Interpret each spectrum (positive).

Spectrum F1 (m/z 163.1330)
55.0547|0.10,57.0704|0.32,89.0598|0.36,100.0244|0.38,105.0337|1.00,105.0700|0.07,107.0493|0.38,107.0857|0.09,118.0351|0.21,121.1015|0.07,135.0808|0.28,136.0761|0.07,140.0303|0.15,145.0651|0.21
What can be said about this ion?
Likely formula C8H18O3 ([M+H]+, ion C8H19O3+). Much of the strong signal is not assigned to this ion. Retention 3.7 min.

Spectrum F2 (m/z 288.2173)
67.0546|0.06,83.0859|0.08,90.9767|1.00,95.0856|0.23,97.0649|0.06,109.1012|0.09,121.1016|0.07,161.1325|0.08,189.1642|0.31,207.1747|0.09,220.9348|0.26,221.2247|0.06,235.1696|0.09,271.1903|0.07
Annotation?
Best ion formula, uncertain: C15H30NO4+. Much of the strong signal is not assigned to this ion. Retention 3.8 min.

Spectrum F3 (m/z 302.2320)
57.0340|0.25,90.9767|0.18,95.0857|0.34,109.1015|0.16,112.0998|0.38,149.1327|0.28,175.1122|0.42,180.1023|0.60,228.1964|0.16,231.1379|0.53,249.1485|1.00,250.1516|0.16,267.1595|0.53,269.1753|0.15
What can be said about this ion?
Small ions: 109.1015 C8H13+, 95.0857 C7H11+, 57.0340 C3H5O+. Formula: undetermined. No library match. Retention 3.8 min.

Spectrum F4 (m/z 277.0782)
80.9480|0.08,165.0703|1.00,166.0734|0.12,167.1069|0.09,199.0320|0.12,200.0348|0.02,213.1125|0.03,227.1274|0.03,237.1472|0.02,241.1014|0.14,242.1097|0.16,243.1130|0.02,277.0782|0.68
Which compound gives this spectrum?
Precursor loses HCl to 241.1014, C6H6 to 199.0320. Tentative formulas, best first: C19H14Cl+ (score 0.89, explains 50%). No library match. Retention 4.0 min.

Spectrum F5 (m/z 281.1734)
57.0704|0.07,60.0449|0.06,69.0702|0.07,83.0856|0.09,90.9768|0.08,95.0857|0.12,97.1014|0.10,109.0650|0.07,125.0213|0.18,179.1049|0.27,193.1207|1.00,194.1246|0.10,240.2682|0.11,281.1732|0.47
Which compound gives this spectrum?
Likely formula C14H26O4 ([M+Na]+, ion C14H26NaO4+). Retention 4.1 min.

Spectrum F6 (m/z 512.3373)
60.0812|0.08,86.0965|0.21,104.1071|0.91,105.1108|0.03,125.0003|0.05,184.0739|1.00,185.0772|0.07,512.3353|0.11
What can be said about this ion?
A weak lead: LPC 16:0;O, C24H50NO8P, [M+H]+. Retention 4.1 min.

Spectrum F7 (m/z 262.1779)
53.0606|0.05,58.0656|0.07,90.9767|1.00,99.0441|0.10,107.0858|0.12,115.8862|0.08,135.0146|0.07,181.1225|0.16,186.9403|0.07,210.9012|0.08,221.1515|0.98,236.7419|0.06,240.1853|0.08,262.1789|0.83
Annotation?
Ion formula C14H25NNaO2+; adduct and structure open. Another ion of the same compound would help confirm this. Retention 4.2 min.

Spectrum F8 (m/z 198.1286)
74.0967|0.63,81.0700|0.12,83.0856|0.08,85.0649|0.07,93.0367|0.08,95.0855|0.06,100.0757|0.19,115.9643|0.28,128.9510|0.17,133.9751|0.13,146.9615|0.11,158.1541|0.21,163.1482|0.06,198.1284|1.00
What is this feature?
Small ions: 74.0967 C4H12N+. Formula: undetermined. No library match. Retention 4.5 min.

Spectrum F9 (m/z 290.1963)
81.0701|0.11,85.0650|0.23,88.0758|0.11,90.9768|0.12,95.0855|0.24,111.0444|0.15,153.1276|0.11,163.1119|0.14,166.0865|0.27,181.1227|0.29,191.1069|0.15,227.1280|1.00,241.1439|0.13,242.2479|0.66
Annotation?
Best ion formula, uncertain: C14H28NO5+. Retention 4.5 min.

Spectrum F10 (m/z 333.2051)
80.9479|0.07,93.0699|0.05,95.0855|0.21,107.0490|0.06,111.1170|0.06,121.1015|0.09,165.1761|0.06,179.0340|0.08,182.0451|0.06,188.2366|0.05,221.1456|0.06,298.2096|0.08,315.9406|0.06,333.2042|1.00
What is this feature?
Best ion formula, uncertain: C18H30NaO4+. Another ion of the same compound would help confirm this. Retention 4.6 min.

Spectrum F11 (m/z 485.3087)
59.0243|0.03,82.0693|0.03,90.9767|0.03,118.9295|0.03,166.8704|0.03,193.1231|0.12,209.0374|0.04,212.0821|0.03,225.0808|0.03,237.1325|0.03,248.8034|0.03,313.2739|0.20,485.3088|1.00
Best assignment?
Likely formula C24H46O8 ([M+Na]+, ion C24H46NaO8+). Another ion of the same compound would help confirm this. Retention 4.8 min.

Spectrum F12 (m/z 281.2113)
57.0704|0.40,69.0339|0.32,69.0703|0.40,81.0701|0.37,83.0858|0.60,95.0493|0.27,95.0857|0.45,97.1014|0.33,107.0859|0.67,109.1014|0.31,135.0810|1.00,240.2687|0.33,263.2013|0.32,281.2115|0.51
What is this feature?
Precursor loses H2O to 263.2013. Likely formula C17H28O3 ([M+H]+, ion C17H29O3+). Retention 4.8 min.

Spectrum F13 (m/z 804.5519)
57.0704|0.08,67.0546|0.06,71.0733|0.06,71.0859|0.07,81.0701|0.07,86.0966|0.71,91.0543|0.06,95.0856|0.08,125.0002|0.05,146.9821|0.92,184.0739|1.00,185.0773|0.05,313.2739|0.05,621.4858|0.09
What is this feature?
Best ion formula, uncertain: C44H80NNaO8P+. Class: Glycerophospholipids. Retention 5.6 min.

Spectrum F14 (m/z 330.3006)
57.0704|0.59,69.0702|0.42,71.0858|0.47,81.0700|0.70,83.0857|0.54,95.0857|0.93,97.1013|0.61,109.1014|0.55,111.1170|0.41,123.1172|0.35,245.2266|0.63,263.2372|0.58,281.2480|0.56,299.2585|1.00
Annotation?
Precursor loses CH5N to 299.2585. Likely formula C19H36O3 ([M+NH4]+, ion C19H40NO3+). Retention 5.7 min.

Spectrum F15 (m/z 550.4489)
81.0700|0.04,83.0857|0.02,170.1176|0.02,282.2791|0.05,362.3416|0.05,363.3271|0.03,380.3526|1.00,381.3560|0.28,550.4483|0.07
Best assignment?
Tentative formulas, best first: C33H60NO5+ (score 0.22, explains 84%). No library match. Retention 5.9 min.

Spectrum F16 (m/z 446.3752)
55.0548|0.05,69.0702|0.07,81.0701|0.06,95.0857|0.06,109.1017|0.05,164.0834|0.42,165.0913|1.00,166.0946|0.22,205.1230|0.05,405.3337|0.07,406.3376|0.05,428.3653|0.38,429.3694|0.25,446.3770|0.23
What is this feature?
Precursor loses H2O to 428.3653. Small ions: 95.0857 C7H11+, 81.0701 C6H9+, 69.0702 C5H9+. Tentative formulas, best first: C27H48N3O2+ (score 0.85, explains 72%). If right, neutral C27H47N3O2, [M+H]+. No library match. Retention 5.9 min.

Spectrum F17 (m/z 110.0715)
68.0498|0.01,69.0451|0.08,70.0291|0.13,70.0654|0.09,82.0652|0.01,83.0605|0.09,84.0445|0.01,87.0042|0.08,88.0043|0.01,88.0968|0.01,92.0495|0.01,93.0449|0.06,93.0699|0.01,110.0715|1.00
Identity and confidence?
Precursor loses NH3 to 93.0449, HCN to 83.0605. Ion formula C5H8N3+; adduct and structure open. Retention 6.1 min.

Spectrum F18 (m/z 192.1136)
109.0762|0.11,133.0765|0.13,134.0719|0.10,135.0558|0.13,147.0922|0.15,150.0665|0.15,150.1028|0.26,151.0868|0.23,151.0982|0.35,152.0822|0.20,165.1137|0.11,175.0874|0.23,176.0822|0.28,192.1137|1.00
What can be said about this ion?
Precursor loses NH3 to 175.0874, C2H2O to 150.1028, C3H6 to 150.0665, CH3NO to 147.0922. Best ion formula, uncertain: C10H14N3O+. The call may need more than this one scan. Retention 6.7 min.

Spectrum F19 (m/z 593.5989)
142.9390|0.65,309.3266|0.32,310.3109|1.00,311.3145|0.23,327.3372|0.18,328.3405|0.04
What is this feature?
Likely CCCCCCCCCCCCCCCCCC(=O)NCCNC(=O)CCCCCCCCCCCCCCCCC or a close isomer (C38H76N2O2, [M+H]+). Class: Fatty Acyls. Retention 7.5 min.
Possible structures for C38H76N2O2 [M+H]+ (probability): CCCCCCCCCCCCCCCCCC(=O)NCCNC(=O)CCCCCCCCCCCCCCCCC (74%); N-(2-aminoethyl)-N-octadecanoyloctadecanamide, CCCCCCCCCCCCCCCCCC(=O)N(CCN)C(=O)CCCCCCCCCCCCCCCCC (5%); not listed (21%)

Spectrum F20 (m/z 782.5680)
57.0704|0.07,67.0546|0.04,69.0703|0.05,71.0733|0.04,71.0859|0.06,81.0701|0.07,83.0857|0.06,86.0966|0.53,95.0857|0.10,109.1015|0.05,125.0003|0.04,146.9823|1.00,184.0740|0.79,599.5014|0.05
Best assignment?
Likely formula C42H82NO8P ([M+Na]+, ion C42H82NNaO8P+). Class: Glycerophospholipids. Retention 7.7 min.

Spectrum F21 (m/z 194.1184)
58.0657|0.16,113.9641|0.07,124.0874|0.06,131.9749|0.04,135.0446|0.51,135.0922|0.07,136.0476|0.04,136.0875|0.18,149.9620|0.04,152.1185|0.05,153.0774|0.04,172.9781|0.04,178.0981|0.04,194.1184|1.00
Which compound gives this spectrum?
Precursor loses C3H9N to 135.0446. Best ion formula, uncertain: C11H16NO2+. Retention 7.7 min.

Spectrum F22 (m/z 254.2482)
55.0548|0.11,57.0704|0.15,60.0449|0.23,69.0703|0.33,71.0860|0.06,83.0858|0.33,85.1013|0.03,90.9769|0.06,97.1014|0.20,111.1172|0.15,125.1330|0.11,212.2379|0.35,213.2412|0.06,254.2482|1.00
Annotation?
Precursor loses C2H2O to 212.2379. Likely formula C16H31NO ([M+H]+, ion C16H32NO+). Retention 7.8 min.

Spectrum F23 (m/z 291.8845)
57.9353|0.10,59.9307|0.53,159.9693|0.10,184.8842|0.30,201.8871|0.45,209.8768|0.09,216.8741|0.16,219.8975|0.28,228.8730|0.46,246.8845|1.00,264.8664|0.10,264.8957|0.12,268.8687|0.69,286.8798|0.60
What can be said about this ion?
Reads as inorganic or metal-containing ion. Retention 7.8 min.

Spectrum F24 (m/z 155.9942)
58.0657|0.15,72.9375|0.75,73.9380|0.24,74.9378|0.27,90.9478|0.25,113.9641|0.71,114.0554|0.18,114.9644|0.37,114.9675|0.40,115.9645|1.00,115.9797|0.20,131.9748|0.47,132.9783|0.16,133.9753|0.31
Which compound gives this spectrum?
Reads as inorganic or metal-containing ion. Retention 7.9 min.

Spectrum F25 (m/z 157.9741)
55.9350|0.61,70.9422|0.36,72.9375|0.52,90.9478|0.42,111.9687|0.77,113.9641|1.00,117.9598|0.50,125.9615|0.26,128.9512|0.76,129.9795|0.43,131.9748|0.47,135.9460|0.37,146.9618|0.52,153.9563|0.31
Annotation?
Reads as inorganic or metal-containing ion. Retention 7.9 min.

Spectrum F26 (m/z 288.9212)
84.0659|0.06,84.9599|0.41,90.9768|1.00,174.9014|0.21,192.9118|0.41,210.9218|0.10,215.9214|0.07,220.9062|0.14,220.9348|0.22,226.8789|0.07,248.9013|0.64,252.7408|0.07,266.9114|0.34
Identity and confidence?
Reads as inorganic or metal-containing ion. Retention 8.2 min.

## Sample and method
Organism or sample type: Mus musculus
Mass spectrometer: Q Exactive
This injection: time: 10 weeks; material: blood plasma
Data set: 2018 Mouse intermittent hypoxia (IH) - Blood plasma
Keywords: intermittent hypoxia, Blood plasma
